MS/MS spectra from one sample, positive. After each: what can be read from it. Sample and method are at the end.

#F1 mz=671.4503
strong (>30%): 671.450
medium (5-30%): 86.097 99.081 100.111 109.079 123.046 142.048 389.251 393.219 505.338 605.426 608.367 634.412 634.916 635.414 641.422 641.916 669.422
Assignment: Fragments with one fitting formula: 100.111 C6H14N+, 99.081 C6H11O+, 86.097 C5H12N+. It comes off at 8.0 min.

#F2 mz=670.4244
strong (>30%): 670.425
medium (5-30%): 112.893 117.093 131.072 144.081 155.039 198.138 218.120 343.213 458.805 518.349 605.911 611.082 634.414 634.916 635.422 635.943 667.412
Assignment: Fragments with one fitting formula: 144.081 C10H10N+. It comes off at 8.0 min.

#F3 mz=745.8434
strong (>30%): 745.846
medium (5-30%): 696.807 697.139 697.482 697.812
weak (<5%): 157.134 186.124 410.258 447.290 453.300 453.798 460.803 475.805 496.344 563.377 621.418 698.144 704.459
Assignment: Fragments with one fitting formula: 157.134 C8H17N2O+. It comes off at 10.6 min.

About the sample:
Source: Mus musculus
Instrument: maXis
Study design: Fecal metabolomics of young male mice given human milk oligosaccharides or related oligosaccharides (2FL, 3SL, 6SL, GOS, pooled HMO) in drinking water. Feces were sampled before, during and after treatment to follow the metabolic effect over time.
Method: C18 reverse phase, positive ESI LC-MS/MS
Treatment stage: Post-treatment
Time: day after treatment: d17
Material: feces
Treatment: pHMO in drinking water
Tags: Metabolomics
